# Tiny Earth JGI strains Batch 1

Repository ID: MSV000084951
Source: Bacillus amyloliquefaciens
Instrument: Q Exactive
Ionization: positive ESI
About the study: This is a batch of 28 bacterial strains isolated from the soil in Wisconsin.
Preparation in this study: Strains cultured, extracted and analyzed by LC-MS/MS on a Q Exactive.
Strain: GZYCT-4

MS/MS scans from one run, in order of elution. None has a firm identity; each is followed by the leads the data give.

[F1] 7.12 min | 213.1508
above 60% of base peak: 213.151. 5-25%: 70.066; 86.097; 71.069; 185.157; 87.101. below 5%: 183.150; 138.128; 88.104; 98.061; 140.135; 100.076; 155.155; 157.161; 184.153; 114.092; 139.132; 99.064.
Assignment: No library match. Formula: undetermined. Neutral losses: CO to 185.157. Small ions: 138.128 C9H16N+.

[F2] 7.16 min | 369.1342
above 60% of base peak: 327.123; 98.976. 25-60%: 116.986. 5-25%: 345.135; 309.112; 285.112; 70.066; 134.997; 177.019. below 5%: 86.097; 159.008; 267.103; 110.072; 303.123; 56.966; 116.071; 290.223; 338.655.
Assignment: Best ion formula, uncertain: C21H21O6+. This ion alone may not settle the call.

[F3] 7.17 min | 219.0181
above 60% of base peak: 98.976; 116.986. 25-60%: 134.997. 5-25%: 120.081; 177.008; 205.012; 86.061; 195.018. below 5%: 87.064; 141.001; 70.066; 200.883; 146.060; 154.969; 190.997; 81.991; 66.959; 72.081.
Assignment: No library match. Formula: undetermined. Neutral losses: C2H2O to 177.008. Small ions: 86.061 C4H8NO+.

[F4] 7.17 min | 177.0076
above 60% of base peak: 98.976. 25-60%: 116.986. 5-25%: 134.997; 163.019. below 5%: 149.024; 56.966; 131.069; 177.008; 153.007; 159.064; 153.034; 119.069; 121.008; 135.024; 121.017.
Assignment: Probably not a sample metabolite as such: calcium adduct ion, CaC4H9O5+.

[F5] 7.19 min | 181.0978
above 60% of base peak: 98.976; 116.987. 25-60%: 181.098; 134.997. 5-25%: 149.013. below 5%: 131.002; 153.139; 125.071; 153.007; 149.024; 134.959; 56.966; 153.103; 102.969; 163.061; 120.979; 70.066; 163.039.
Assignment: Best ion formula, uncertain: C9H13N2O2+. May be an in-source fragment. Some main peaks are unassigned, so the spectrum may be mixed.

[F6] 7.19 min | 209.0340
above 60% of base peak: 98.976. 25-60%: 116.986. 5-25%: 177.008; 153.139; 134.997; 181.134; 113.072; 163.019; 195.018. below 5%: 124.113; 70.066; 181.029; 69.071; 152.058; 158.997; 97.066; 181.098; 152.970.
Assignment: Probably not a sample metabolite as such: calcium adduct ion, CaC6H12NO3Na+.

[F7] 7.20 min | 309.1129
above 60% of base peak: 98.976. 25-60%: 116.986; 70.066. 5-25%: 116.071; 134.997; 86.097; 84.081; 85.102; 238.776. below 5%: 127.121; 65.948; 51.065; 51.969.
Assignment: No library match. Formula: undetermined. Small ions: 116.071 C5H10NO2+, 86.097 C5H12N+, 84.081 C5H10N+.

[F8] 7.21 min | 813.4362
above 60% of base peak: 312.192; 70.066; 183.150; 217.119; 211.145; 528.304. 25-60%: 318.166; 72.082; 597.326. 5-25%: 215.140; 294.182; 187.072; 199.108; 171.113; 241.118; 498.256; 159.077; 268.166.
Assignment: Likely formula C36H60N8O13 ([M+H]+, ion C36H61N8O13+). This scan alone may not settle the call.
Fragment ions: 70.066: C4H8N+; 72.082: C4H10N+; 159.077: C6H11N2O3+; 171.113: C8H15N2O2+; 183.150: C10H19N2O+; 187.072: C7H11N2O4+; 199.108: C9H15N2O3+; 211.145: C11H19N2O2+; 215.140: C10H19N2O3+; 217.119: C9H17N2O4+; 241.118: C11H17N2O4+; 268.166: C13H22N3O3+; 294.182: C15H24N3O3+; 312.192: C15H26N3O4+; 318.166: C11H22N6O5+•; 498.256: C21H40NO12+

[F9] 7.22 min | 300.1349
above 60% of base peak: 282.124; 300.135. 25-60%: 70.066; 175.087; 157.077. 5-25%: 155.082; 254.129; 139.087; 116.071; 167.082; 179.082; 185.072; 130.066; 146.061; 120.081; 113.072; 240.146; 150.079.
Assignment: [M+H]+ of C16H17N3O3; a weak lead is O=C1C2CC3(O)c4ccccc4NC3N2C(=O)C2CCCN12 or something close to it.
Fragment ions: 70.066: C4H8N+; 113.072: C5H9N2O+ (loss of C11H9NO2); 116.071: C5H10NO2+ (loss of C11H8N2O); 120.081: C8H10N+ (loss of C8H8N2O3); 130.066: C9H8N+ (loss of C7H10N2O3); 139.087: C7H11N2O+ (loss of C9H7NO2); 146.061: C9H8NO+ (loss of C7H10N2O2); 155.082: C7H11N2O2+ (loss of C9H7NO); 157.077: C10H9N2+ (loss of C6H9NO3); 167.082: C8H11N2O2+ (loss of C8H7NO); 175.087: C10H11N2O+ (loss of C6H7NO2); 179.082: C9H11N2O2+ (loss of C7H7NO); 185.072: C11H9N2O+ (loss of C5H9NO2); 254.129: C15H16N3O+ (loss of CH2O2); 282.124: C16H16N3O2+ (loss of H2O); 300.135: C16H18N3O3+ (precursor)
Structure candidates for C16H17N3O3 [M+H]+, most likely first: O=C1C2CC3(O)c4ccccc4NC3N2C(=O)C2CCCN12 (0.53); something else (0.47)

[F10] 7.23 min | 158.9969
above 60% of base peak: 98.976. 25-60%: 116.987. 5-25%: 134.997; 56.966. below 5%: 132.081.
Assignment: Reads as inorganic or metal-containing ion.

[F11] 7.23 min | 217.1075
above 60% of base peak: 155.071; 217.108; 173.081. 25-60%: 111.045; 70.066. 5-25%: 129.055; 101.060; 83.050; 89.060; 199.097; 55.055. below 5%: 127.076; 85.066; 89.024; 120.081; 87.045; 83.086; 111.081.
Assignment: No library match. Formula: undetermined. Neutral losses: H2O to 199.097. Small ions: 173.081 C8H13O4+, 155.071 C8H11O3+, 129.055 C6H9O3+, 111.045 C6H7O2+, 101.060 C5H9O2+, 89.060 C4H9O2+, 83.050 C5H7O+.

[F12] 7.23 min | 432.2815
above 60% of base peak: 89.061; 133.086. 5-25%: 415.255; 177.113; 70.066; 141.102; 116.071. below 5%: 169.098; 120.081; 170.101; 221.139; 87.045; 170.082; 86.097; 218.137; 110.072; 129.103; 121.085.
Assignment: Likely Nonaethylene glycol, OCCOCCOCCOCCOCCOCCOCCOCCOCCO (C18H38O10, [M+NH4]+).
Fragment ions: 89.061: C4H9O2+; 133.086: C6H13O3+; 177.113: C8H17O4+; 415.255: C18H39O10+ (loss of NH3)
Structure candidates for C18H38O10 [M+NH4]+, most likely first: Nonaethylene glycol, OCCOCCOCCOCCOCCOCCOCCOCCOCCO (0.85); something else (0.15)

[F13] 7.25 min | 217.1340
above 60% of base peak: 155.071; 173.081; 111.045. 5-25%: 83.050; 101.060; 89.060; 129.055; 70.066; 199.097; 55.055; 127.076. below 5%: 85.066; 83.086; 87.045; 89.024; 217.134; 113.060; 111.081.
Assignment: Composition C13H17N2O+; not identified further. This scan alone may not settle the call. Some main peaks are unassigned, so the spectrum may be mixed.

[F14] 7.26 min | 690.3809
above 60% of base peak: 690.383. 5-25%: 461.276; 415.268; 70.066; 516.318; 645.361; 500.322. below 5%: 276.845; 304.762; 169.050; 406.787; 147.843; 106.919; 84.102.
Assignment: [M+Na]+ of C31H53N7O9; a weak lead is CCC(C)C(N)C(=O)N1CCCC1C(=O)N1CCCC1C(=O)NC(CC(C)C)C(=O)NC(C(=O)NC(CCC(N)=O)C(=O)O)C(C)O or something close to it. Class: Polypeptides. This ion alone may not settle the call.
Fragment ions: 70.066: C4H8N+; 645.361: C30H50N6NaO8+ (loss of CH3NO); 690.383: C31H53N7NaO9+ (precursor)

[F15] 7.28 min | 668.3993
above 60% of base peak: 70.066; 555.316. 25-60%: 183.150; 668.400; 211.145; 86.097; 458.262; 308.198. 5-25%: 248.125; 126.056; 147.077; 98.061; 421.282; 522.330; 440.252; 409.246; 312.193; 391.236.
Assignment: [M+H]+ of C31H53N7O9; a weak lead is CCC(C)C(N)C(=O)N1CCCC1C(=O)N1CCCC1C(=O)NC(CC(C)C)C(=O)NC(C(=O)NC(CCC(N)=O)C(=O)O)C(C)O or something close to it.
Fragment ions: 70.066: C4H8N+; 86.097: C5H12N+; 98.061: C5H8NO+; 126.056: C6H8NO2+; 147.077: C5H11N2O3+; 183.150: C10H19N2O+; 211.145: C11H19N2O2+; 248.125: C9H18N3O5+; 308.198: C16H26N3O3+; 312.193: C15H26N3O4+; 391.236: C20H31N4O4+; 440.252: C20H34N5O6+; 458.262: C20H36N5O7+; 522.330: C26H44N5O6+ (loss of C5H10N2O3); 555.316: C25H43N6O8+ (loss of C6H11NO); 668.400: C31H54N7O9+ (precursor)
Structure candidates for C31H53N7O9 [M+H]+, most likely first: CCC(C)C(N)C(=O)N1CCCC1C(=O)N1CCCC1C(=O)NC(CC(C)C)C(=O)NC(C(=O)NC(CCC(N)=O)C(=O)O)C(C)O (0.20); something else (0.80)

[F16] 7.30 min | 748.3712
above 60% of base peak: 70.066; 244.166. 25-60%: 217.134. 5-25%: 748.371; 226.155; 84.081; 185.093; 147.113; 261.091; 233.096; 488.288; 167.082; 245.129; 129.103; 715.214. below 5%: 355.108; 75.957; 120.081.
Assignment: Likely CSCCC(NC(=O)C(N)CCC(=O)O)C(=O)N1CCCC1C(=O)NC(Cc1ccccc1)C(=O)N1CCCC1C(=O)NC(CCCCN)C(=O)O or a close isomer (C35H53N7O9S, [M+H]+).
Fragment ions: 70.066: C4H8N+; 84.081: C5H10N+; 120.081: C8H10N+; 129.103: C6H13N2O+; 147.113: C6H15N2O2+; 167.082: C8H11N2O2+; 185.093: C8H13N2O3+; 217.134: C13H17N2O+; 226.155: C11H20N3O2+; 244.166: C11H22N3O3+; 245.129: C14H17N2O2+; 748.371: C35H54N7O9S+ (precursor)
Structure candidates for C35H53N7O9S [M+H]+, most likely first: CSCCC(NC(=O)C(N)CCC(=O)O)C(=O)N1CCCC1C(=O)NC(Cc1ccccc1)C(=O)N1CCCC1C(=O)NC(CCCCN)C(=O)O (0.76); something else (0.24)

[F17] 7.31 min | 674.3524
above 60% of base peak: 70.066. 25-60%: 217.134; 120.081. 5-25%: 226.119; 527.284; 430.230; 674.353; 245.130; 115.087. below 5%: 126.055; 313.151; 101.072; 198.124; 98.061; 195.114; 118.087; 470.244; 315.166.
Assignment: [M+H]+ of C32H47N7O9; a weak lead is CC(C)C(NC(=O)C(CO)NC(=O)C(CCC(N)=O)NC(=O)C1CCCN1C(=O)C1CCCN1C(=O)C(N)Cc1ccccc1)C(=O)O or something close to it. Class: Polypeptides.
Fragment ions: 70.066: C4H8N+; 98.061: C5H8NO+; 101.072: C4H9N2O+; 115.087: C5H11N2O+; 120.081: C8H10N+; 126.055: C6H8NO2+; 198.124: C9H16N3O2+; 217.134: C13H17N2O+; 226.119: C10H16N3O3+; 245.130: C14H17N2O2+; 430.230: C18H32N5O7+; 527.284: C23H39N6O8+ (loss of C9H9NO); 674.353: C32H48N7O9+ (precursor)
Structure candidates for C32H47N7O9 [M+H]+, most likely first: CC(C)C(NC(=O)C(CO)NC(=O)C(CCC(N)=O)NC(=O)C1CCCN1C(=O)C1CCCN1C(=O)C(N)Cc1ccccc1)C(=O)O (0.69); something else (0.31)

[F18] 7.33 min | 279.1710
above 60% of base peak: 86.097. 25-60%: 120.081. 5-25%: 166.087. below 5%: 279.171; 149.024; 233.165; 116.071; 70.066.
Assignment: [M+H]+ of C15H22N2O3; a weak lead is H-Leu-Phe-OH, CC(C)CC(N)C(=O)NC(Cc1ccccc1)C(=O)O or something close to it.
Fragment ions: 86.097: C5H12N+ (loss of C10H11NO3); 120.081: C8H10N+ (loss of C7H13NO3); 166.087: C9H12NO2+ (loss of C6H11NO); 279.171: C15H23N2O3+ (precursor)
Structure candidates for C15H22N2O3 [M+H]+, most likely first: H-Leu-Phe-OH, CC(C)CC(N)C(=O)NC(Cc1ccccc1)C(=O)O (0.53); H-Ile-Phe, CCC(C)C(N)C(=O)NC(Cc1ccccc1)C(=O)O (0.06); something else (0.41)

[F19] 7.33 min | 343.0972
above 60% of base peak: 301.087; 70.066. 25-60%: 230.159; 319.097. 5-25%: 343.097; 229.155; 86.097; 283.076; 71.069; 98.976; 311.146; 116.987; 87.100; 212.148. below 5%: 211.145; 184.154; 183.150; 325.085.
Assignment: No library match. Formula: undetermined. Neutral losses: C2H2O to 301.087, C2H4O2 to 283.076. Small ions: 86.097 C5H12N+.

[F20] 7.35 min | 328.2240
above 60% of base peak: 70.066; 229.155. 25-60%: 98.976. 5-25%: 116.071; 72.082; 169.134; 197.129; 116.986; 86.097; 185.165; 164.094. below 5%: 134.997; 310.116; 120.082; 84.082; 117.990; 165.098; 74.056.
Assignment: [M+H]+ of C16H29N3O4; a weak lead is Diprotin B, CC(C)CC(NC(=O)C1CCCN1C(=O)C(N)C(C)C)C(=O)O or something close to it.
Fragment ions: 70.066: C4H8N+; 72.082: C4H10N+; 84.082: C5H10N+; 86.097: C5H12N+; 116.071: C5H10NO2+; 120.082: C8H10N+; 169.134: C9H17N2O+ (loss of C7H13NO3); 185.165: C10H21N2O+ (loss of C6H9NO3); 197.129: C10H17N2O2+ (loss of C6H13NO2); 229.155: C11H21N2O3+ (loss of C5H9NO)
Structure candidates for C16H29N3O4 [M+H]+, most likely first: Diprotin B, CC(C)CC(NC(=O)C1CCCN1C(=O)C(N)C(C)C)C(=O)O (0.30); CCC(C)C(NC(=O)C1CCCN1C(=O)C(N)C(C)C)C(=O)O (0.11); something else (0.59)

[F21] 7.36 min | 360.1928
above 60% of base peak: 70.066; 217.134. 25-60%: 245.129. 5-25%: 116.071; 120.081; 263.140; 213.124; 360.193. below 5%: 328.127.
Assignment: Likely Phe-Pro-Pro, NC(Cc1ccccc1)C(=O)N1CCCC1C(=O)N1CCCC1C(=O)O or a close isomer (C19H25N3O4, [M+H]+).
Fragment ions: 70.066: C4H8N+; 116.071: C5H10NO2+; 120.081: C8H10N+; 213.124: C10H17N2O3+ (loss of C9H9NO); 217.134: C13H17N2O+ (loss of C6H9NO3); 245.129: C14H17N2O2+ (loss of C5H9NO2); 263.140: C14H19N2O3+ (loss of C5H7NO); 360.193: C19H26N3O4+ (precursor)
Structure candidates for C19H25N3O4 [M+H]+, most likely first: Phe-Pro-Pro, NC(Cc1ccccc1)C(=O)N1CCCC1C(=O)N1CCCC1C(=O)O (0.74); something else (0.26)

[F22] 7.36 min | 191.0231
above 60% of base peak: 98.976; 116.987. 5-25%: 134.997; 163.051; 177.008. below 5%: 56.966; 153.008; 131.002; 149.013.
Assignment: Probably not a sample metabolite as such: calcium adduct ion, CaC5H11O5+.

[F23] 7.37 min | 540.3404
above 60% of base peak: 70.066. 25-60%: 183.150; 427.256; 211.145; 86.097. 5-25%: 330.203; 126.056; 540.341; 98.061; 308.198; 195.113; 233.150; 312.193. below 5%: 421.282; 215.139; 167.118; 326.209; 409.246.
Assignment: [M+H]+ of C26H45N5O7; a weak lead is CCC(C)C(N)C(=O)N1CCCC1C(=O)N1CCCC1C(=O)NC(CC(C)C)C(=O)NC(C(=O)O)C(C)O or something close to it.
Fragment ions: 70.066: C4H8N+; 86.097: C5H12N+; 98.061: C5H8NO+; 126.056: C6H8NO2+; 183.150: C10H19N2O+; 195.113: C10H15N2O2+; 211.145: C11H19N2O2+; 233.150: C10H21N2O4+; 308.198: C16H26N3O3+; 312.193: C15H26N3O4+; 330.203: C15H28N3O5+; 427.256: C20H35N4O6+ (loss of C6H11NO); 540.341: C26H46N5O7+ (precursor)
Structure candidates for C26H45N5O7 [M+H]+, most likely first: CCC(C)C(N)C(=O)N1CCCC1C(=O)N1CCCC1C(=O)NC(CC(C)C)C(=O)NC(C(=O)O)C(C)O (0.28); CCC(C)C(N)C(=O)N1CCCC1C(=O)N1CCCC1C(=O)NC(C(=O)NC(C(=O)O)C(C)O)C(C)CC (in silico) (0.03); CC(C)CC(N)C(=O)N1CCCC1C(=O)N1CCCC1C(=O)NC(CC(C)C)C(=O)NC(C(=O)O)C(C)O (in silico) (0.03); something else (0.66)

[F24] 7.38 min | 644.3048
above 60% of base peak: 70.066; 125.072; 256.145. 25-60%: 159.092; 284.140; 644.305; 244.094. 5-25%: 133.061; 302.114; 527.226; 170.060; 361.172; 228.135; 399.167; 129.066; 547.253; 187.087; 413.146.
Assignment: Likely formula C30H41N7O9 ([M+H]+, ion C30H42N7O9+).
Fragment ions: 70.066: C4H8N+; 125.072: C6H9N2O+; 129.066: C5H9N2O2+; 133.061: C4H9N2O3+; 159.092: C10H11N2+; 170.060: C11H8NO+; 187.087: C11H11N2O+; 228.135: C10H18N3O3+; 244.094: C9H14N3O5+; 256.145: C15H18N3O+; 284.140: C16H18N3O2+; 302.114: C13H14N6O3+•; 527.226: C25H31N6O7+ (loss of C5H11NO2); 547.253: C25H35N6O8+ (loss of C5H7NO); 644.305: C30H42N7O9+ (precursor)
Structure candidates for C30H41N7O9 [M+H]+, most likely first: CC(C)C(NC(=O)C(CCC(N)=O)NC(=O)C(CC(=O)O)NC(=O)C(Cc1c[nH]c2ccccc12)NC(=O)C1CCCN1)C(=O)O (in silico) (0.19); something else (0.81)

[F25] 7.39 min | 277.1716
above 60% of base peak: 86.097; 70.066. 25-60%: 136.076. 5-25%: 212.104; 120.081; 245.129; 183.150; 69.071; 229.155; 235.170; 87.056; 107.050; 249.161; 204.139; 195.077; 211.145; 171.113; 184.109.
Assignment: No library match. Formula: undetermined. Small ions: 171.113 C8H15N2O2+, 120.081 C8H10N+, 87.056 C3H7N2O+, 86.097 C5H12N+.
